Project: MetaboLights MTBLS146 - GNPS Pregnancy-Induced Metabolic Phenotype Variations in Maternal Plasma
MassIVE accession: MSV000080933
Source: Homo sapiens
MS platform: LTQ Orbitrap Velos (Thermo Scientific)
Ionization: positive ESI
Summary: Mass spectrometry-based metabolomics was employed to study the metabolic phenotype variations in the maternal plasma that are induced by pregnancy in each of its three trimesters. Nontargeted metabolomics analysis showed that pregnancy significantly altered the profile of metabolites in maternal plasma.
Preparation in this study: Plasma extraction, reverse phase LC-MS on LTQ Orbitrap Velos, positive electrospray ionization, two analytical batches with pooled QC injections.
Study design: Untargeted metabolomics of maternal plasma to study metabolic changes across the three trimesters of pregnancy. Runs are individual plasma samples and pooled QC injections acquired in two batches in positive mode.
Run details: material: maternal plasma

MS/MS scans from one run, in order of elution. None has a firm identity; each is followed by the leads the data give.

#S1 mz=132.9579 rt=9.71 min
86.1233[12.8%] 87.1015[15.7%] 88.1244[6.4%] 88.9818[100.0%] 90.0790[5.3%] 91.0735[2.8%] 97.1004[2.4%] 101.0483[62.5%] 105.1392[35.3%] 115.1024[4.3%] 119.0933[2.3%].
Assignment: Likely inorganic or metal-containing ion. A better scan would help confirm this.

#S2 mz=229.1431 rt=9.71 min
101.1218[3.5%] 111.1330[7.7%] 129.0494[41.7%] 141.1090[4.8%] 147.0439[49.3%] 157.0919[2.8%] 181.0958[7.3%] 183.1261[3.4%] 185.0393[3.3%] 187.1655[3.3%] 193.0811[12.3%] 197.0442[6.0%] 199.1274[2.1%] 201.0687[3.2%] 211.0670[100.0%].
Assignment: Best ion formula, uncertain: C12H21O4+. A better scan would help confirm this. Some main peaks are unassigned, so the spectrum may be mixed.

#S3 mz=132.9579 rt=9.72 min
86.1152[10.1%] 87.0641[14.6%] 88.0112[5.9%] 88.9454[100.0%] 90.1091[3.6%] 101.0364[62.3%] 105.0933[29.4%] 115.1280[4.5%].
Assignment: Likely inorganic or metal-containing ion. A better scan would help confirm this.

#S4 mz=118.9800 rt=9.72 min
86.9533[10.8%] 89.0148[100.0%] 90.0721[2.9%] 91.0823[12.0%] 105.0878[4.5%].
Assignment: Likely inorganic or metal-containing ion. A better scan would help confirm this.

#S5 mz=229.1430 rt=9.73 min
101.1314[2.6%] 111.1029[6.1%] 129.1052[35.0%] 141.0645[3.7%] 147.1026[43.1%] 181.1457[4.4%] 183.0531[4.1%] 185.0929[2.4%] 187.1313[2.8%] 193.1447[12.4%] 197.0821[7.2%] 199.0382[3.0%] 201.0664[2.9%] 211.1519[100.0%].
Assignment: Best ion formula, uncertain: C12H21O4+. A better scan would help confirm this. Some main peaks are unassigned, so the spectrum may be mixed.

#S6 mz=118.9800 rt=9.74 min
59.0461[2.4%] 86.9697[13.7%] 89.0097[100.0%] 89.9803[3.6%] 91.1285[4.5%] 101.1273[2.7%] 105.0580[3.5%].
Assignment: Likely inorganic or metal-containing ion. A better scan would help confirm this.

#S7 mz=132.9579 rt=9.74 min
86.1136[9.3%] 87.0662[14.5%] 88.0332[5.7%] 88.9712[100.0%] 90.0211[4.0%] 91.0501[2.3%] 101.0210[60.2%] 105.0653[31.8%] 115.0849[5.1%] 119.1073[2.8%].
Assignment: Likely inorganic or metal-containing ion. A better scan would help confirm this.

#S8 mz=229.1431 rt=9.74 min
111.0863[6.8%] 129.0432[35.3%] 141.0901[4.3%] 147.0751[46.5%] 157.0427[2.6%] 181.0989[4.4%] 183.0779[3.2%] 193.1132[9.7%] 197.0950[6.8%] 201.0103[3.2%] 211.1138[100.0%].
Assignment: Best ion formula, uncertain: C12H21O4+. A better scan would help confirm this. Some main peaks are unassigned, so the spectrum may be mixed.
